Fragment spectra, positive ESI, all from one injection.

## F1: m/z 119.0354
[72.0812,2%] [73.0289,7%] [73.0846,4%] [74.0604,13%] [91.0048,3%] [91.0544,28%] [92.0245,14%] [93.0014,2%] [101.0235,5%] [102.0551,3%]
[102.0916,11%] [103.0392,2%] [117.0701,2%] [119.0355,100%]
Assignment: The ion is C5H3N4+. A better scan would help confirm this. Eluted at 2.4 min.

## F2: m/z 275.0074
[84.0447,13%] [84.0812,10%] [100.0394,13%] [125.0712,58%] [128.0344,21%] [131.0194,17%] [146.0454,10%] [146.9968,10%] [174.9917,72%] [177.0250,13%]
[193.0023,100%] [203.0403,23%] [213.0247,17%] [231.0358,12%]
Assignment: Reads as metal adduct ion. A better scan would help confirm this. Confidence 0.87. Eluted at 2.3 min.

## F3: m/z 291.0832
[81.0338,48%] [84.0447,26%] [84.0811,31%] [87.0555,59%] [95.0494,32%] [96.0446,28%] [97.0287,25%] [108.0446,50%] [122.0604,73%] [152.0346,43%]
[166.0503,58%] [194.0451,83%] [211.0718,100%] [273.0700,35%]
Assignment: Likely calcium adduct ion: CaC4H19N4O8+. Confidence 0.52. Eluted at 1.9 min.

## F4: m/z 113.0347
[70.0292,37%](C3H4NO+ (HNCO lost)) [71.9406,1%] [95.0129,3%] [95.0241,3%](C4H3N2O+ (H2O lost)) [96.0081,27%](C4H2NO2+ (NH3 lost)) [113.0347,100%](C4H5N2O2+ (precursor))
Assignment: Likely Uracil, O=c1cc[nH]c(=O)[nH]1 (C4H4N2O2, [M+H]+). Likely class: Diazines. Confidence 0.79. Eluted at 2.0 min.
Possible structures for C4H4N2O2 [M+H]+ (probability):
Uracil, O=c1cc[nH]c(=O)[nH]1 (0.79)
other (0.21)

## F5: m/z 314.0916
[97.0286,75%](C5H5O2+) [121.0649,11%](C8H9O+ (C3H7N5O3S lost)) [136.0620,100%](C5H6N5+ protonated adenine) [143.0164,5%](C6H7O2S+ (C5H9N5O2 lost)) [164.0569,9%](C6H6N5O+ (C5H10O3S lost)) [178.0726,6%](C7H8N5O+ (C4H8O3S lost)) [179.0376,5%](C6H11O4S+ (*C1OC(C[S+](C)[O-])C(O)C1O)) [250.1102,4%] [278.1018,6%] [296.0800,6%]
[296.1133,8%] [314.0905,17%](C11H16N5O4S+ (precursor))
Assignment: Likely 5'-Deoxy-5'-(methylsulfinyl)adenosine, C[S+]([O-])CC1OC(n2cnc3c(N)ncnc32)C(O)C1O (C11H15N5O4S, [M+H]+). Confidence 0.71. Eluted at 2.5 min.
Possible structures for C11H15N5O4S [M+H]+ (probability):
5'-Deoxy-5'-(methylsulfinyl)adenosine, C[S+]([O-])CC1OC(n2cnc3c(N)ncnc32)C(O)C1O (0.71)
other (0.29)

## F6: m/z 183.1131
[72.0812,33%](C4H10N+ (*CCCCN)) [95.0129,69%](C5H3O2+ (*C(=O)c1ccco1)) [112.0395,5%](C5H6NO2+ (*NC(=O)c1ccco1)) [124.0396,48%](C6H6NO2+ (*CNC(=O)c1ccco1)) [166.0867,100%](C9H12NO2+ (NH3 lost)) [183.1132,15%](C9H15N2O2+ (precursor))
Assignment: Likely N-(4-aminobutyl)furan-2-carboxamide, NCCCCNC(=O)c1ccco1 (C9H14N2O2, [M+H]+). Likely class: Furans. Confidence 0.75. Eluted at 2.4 min.
Possible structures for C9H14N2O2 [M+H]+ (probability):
N-(4-aminobutyl)furan-2-carboxamide, NCCCCNC(=O)c1ccco1 (0.75)
other (0.25)

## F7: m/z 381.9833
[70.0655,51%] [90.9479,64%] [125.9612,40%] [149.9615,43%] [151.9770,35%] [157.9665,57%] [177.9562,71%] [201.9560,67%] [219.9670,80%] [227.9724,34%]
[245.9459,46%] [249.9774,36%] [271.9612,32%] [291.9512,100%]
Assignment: Reads as inorganic or metal-containing ion. Confidence 0.80. Eluted at 2.4 min.

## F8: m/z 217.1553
[72.0812,100%](C4H10N+ (C6H11NO3 lost)) [84.0447,3%] [118.0865,4%] [125.0712,7%] [171.0768,22%] [199.0217,21%] [200.0557,12%] [217.1547,3%](C10H21N2O3+ (precursor))
Assignment: C10H21N2O3+; most likely C10H20N2O3 as [M+H]+. No structure assigned. Likely class: Carboxylic acids and derivatives. Confidence 0.90. Eluted at 2.4 min.

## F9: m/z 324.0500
[84.0446,9%](C4H6NO+) [85.0479,4%] [97.0286,6%](C5H5O2+) [98.0319,4%] [112.0508,100%](C4H6N3O+) [130.0501,11%](C5H8NO3+ (C4H6N2O5S lost)) [131.0537,7%](C6H11OS+ (C3H3N3O7 lost)) [209.0643,11%] [226.0910,3%] [271.0645,5%]
[288.0912,5%]
Assignment: C9H14N3O8S+; most likely C9H13N3O8S as [M+H]+. No structure assigned. Confidence 0.71. Eluted at 2.1 min.
Possible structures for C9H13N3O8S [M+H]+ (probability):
Nc1ccn(C2OC(COS(=O)(=O)O)C(O)C2O)c(=O)n1 (0.39)
other (0.61)

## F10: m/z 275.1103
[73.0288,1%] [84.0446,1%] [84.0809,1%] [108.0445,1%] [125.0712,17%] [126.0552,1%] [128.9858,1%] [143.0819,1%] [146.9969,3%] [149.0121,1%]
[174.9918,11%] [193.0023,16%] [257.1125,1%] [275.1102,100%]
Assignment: The ion is C10H20NaO7+. A better scan would help confirm this. Eluted at 2.3 min.

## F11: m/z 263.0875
[74.0240,35%](C2H4NO2+ (C7H11NO5 lost)) [84.0447,100%](C4H6NO+ (C5H9NO6 lost)) [88.0395,62%](C3H6NO2+ (C6H9NO5 lost)) [98.0601,4%] [102.0551,4%](C4H8NO2+ (C5H7NO5 lost)) [115.0867,8%](C5H11N2O+ (C4H4O6 lost)) [116.0344,34%](C4H6NO3+ (C5H9NO4 lost)) [130.0501,43%](C5H8NO3+ (C4H7NO4 lost)) [134.0450,98%](C4H8NO4+ (C5H7NO3 lost)) [156.0658,4%]
[182.0451,7%](C8H8NO4+ (CH7NO3 lost)) [200.0557,18%](C8H10NO5+ (CH5NO2 lost)) [246.0612,11%](C9H12NO7+ (NH3 lost)) [263.0880,15%](C9H15N2O7+ (precursor))
Assignment: Tentatively Glutamylaspartate, NC(CCC(=O)NC(CC(=O)O)C(=O)O)C(=O)O (C9H14N2O7, [M+H]+). Likely class: Carboxylic acids and derivatives. Confidence 0.67. Eluted at 1.9 min.
Possible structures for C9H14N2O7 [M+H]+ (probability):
Glutamylaspartate, NC(CCC(=O)NC(CC(=O)O)C(=O)O)C(=O)O (0.67)
other (0.33)

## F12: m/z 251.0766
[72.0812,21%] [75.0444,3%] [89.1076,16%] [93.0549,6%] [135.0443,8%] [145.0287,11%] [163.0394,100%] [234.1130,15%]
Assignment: Ion formula probably C9H15O8+. A better scan would help confirm this. Eluted at 2.0 min.

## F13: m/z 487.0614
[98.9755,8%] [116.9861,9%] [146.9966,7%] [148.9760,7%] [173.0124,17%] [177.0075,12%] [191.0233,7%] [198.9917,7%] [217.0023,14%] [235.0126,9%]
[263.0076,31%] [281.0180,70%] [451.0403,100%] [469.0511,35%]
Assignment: Reads as metal adduct ion. Confidence 0.52. Eluted at 2.6 min.

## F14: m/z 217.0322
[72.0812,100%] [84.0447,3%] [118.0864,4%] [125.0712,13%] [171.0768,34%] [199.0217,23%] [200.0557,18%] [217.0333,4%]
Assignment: C6H10NaO7+; most likely C6H10O7 as [M+Na]+. No structure assigned. Much of the strong signal is not assigned to this ion. Eluted at 2.4 min.

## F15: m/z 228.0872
[87.0443,19%](C4H7O2+ (C6H7NO3 lost)) [112.0396,7%](C5H6NO2+ (C5H8O3 lost)) [122.0238,4%] [124.0396,21%](C6H6NO2+ (C4H8O3 lost)) [148.0760,25%](C9H10NO+ (CH4O4 lost)) [164.0346,4%] [164.0710,28%](C9H10NO2+ (CH2O2 + H2O lost)) [192.0659,43%](C10H10NO3+ (2 H2O lost)) [210.0766,100%](C10H12NO4+ (H2O lost)) [228.0868,24%](C10H14NO5+ (precursor))
Assignment: Ion formula probably C10H14NO5+. A better scan would help confirm this. Confidence 0.81. Eluted at 1.8 min.

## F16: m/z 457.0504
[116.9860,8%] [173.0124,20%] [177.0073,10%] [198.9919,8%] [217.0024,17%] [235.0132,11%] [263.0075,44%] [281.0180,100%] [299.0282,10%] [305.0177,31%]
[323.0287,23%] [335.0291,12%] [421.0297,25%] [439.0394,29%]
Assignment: Precursor loses H2O to 439.0394, 2 H2O to 421.0297, C6H8O6 to 281.0180. Ranked ion formulas (unconfirmed): C11H23O15P2+, score 0.58; C16H19NaO12P+, score 0.17; C12H17N4O13S+, score 0.09. Top candidate: [M+H]+ of C11H22O15P2. If C11H23O15P2+: assigned ions: 439.0394 C11H21O14P2+, 421.0297 C11H19O13P2+, 335.0291 C8H17O10P2+, 323.0287 C7H17O10P2+, 305.0177 C7H15O9P2+, 299.0282 C5H17O10P2+, 281.0180 C5H15O9P2+, 263.0075 C5H13O8P2+, 235.0132 C4H13O7P2+, 217.0024 C4H11O6P2+, 198.9919 C4H9O5P2+, 177.0073 C2H11O5P2+, 173.0124 C3H11O4P2+, 116.9860 H7O3P2+. Eluted at 2.6 min.

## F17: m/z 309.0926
[81.0338,29%](C5H5O+) [87.0555,54%](C3H7N2O+) [96.0445,21%](C5H6NO+) [97.0286,24%](C5H5O2+) [108.0445,30%](C6H6NO+) [122.0602,45%](C7H8NO+ (C3H9NO8 lost)) [130.0501,17%](C5H8NO3+ (C5H9NO6 lost)) [133.0610,23%](C4H9N2O3+ (C6H8O6 lost)) [150.0552,19%](C8H8NO2+ (C2H9NO7 lost)) [152.0346,33%](C7H6NO3+ (C3H11NO6 lost))
[166.0503,37%](C8H8NO3+ (C2H9NO6 lost)) [194.0451,59%](C9H8NO4+ (CH9NO5 lost)) [211.0717,100%](C9H11N2O4+ (CH6O5 lost)) [273.0719,48%](C10H13N2O7+ (2 H2O lost))
Assignment: C10H17N2O9+; most likely C10H16N2O9 as [M+H]+. No structure assigned. Confidence 0.72. Eluted at 1.9 min.
Possible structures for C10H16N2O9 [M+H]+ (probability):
NC(=O)CC(NC(=O)C1OC(O)C(O)C(O)C1O)C(=O)O (in silico) (0.15)
other (0.85)

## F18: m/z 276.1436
[84.0446,20%](C4H6NO+ (C8H16O5 lost)) [86.0966,65%](C5H12N+ (C7H10O6 lost)) [88.0395,41%](C3H6NO2+ (C9H16O4 lost)) [97.0286,34%](C5H5O2+ (C7H17NO4 lost)) [127.0391,18%](C6H7O3+ (C6H15NO3 lost)) [132.1021,30%](C6H14NO2+ (C6H8O4 lost)) [138.0552,68%](C7H8NO2+ (C5H14O4 lost)) [144.1021,46%](C7H14NO2+ (C5H8O4 lost)) [149.9815,28%] [210.1130,22%](C11H16NO3+ (CH6O3 lost))
[212.1283,36%](C11H18NO3+ (CH2O2 + H2O lost)) [230.1391,97%](C11H20NO4+ (CH2O2 lost)) [258.1337,100%](C12H20NO5+ (H2O lost)) [276.1445,74%](C12H22NO6+ (precursor))
Assignment: Ion formula probably C12H22NO6+. Confidence 0.74. Eluted at 2.5 min.
Possible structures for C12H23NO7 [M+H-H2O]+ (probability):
CC(C)CC(NCC(=O)C(O)C(O)C(O)CO)C(=O)O (0.14)
other (0.86)

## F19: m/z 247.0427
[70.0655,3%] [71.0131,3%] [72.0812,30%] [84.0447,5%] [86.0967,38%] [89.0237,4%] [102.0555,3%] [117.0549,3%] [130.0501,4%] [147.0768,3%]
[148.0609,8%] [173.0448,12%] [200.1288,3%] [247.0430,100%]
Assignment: Low-mass fragments fit 117.0549 C5H9O3+, 89.0237 C3H5O3+, 84.0447 C4H6NO+, 71.0131 C3H3O2+. Eluted at 1.9 min.

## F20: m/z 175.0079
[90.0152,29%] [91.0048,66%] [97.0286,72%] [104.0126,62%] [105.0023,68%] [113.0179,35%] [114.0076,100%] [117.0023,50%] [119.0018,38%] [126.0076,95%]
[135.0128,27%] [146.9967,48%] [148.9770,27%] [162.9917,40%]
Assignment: Low-mass fragments fit 97.0286 C5H5O2+. Eluted at 2.4 min.

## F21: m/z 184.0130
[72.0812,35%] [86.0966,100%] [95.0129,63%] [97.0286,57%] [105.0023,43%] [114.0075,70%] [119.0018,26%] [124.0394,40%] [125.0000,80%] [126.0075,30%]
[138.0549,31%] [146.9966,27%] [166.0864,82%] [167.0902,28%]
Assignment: Not annotated. Eluted at 2.5 min.

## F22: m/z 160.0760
[72.0812,2%] [79.0546,3%](C6H7+ (C4H3NO lost)) [98.0602,5%] [105.0702,2%](C8H9+ (C2HNO lost)) [113.9639,4%] [115.0545,10%](C9H7+ (CH3NO lost)) [117.0576,5%](C8H7N+•) [125.0599,9%] [131.9746,2%] [132.0810,14%](C9H10N+ (CO lost))
[133.0649,3%](C9H9O+ (HCN lost)) [142.0658,3%](C10H8N+ (H2O lost)) [142.0866,14%] [160.0761,100%](C10H10NO+ (precursor))
Assignment: C10H10NO+; most likely C10H9NO as [M+H]+. No structure assigned. Confidence 0.71. Eluted at 2.2 min.

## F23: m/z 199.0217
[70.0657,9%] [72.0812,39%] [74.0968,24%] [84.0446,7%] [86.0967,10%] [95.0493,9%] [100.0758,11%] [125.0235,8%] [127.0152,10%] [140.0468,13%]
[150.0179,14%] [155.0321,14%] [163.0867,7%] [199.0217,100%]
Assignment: Precursor loses CO2 to 155.0321. Eluted at 2.4 min.

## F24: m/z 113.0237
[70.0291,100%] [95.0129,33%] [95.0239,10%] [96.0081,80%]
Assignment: Ion formula probably C5H5O3+. Eluted at 2.2 min.

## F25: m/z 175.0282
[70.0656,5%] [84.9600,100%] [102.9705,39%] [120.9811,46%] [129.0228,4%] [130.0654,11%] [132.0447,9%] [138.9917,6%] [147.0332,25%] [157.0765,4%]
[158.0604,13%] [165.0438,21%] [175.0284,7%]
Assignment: Likely calcium adduct ion: CaC5H11O4+. Confidence 0.74. Eluted at 2.1 min.

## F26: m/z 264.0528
[86.0967,18%](C5H12N+ (C4H2O6S lost)) [95.0129,32%](C5H3O2+ (C4H11NO4S lost)) [97.0286,23%](C5H5O2+ (C4H9NO4S lost)) [113.0235,100%](C5H5O3+ (C4H9NO3S lost)) [122.0273,34%](C3H8NO2S+ (C6H6O4 lost)) [143.0342,80%](C6H7O4+ (C3H7NO2S lost)) [182.1179,18%] [187.0029,25%] [200.0379,12%](C8H10NO3S+ (CH2O2 + H2O lost)) [200.1284,61%]
[205.0138,17%] [218.1390,18%] [228.1235,32%] [246.1339,40%]
Assignment: Ion formula probably C9H14NO6S+. Confidence 0.72. Eluted at 2.2 min.

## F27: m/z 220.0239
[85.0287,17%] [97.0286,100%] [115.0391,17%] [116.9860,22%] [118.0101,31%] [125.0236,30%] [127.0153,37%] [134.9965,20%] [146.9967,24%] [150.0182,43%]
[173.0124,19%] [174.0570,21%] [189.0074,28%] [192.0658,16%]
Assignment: Low-mass fragments fit 125.0236 C6H5O3+. Eluted at 2.6 min.

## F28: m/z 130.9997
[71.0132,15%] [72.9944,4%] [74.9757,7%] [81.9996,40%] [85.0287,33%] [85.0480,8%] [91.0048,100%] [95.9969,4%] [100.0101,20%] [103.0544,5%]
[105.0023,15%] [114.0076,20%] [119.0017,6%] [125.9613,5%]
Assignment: Low-mass fragments fit 71.0132 C3H3O2+. Eluted at 2.4 min.

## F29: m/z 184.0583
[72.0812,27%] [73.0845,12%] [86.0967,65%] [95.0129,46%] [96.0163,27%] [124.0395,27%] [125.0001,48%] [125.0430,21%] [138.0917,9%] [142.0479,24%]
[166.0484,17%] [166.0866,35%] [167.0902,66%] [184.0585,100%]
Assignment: C6H11NNaO4+; most likely C6H11NO4 as [M+Na]+. No structure assigned. Eluted at 2.3 min.

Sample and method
Organism or sample type: Solanum lycopersicum
MS platform: Q Exactive
Study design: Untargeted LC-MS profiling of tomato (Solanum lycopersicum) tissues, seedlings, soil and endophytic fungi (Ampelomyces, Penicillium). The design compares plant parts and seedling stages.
Material: Mesocarp
Extract: methanol-water (1:1)
Method: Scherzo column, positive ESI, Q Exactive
Project: Tomato Endophyte Positive Mode
MassIVE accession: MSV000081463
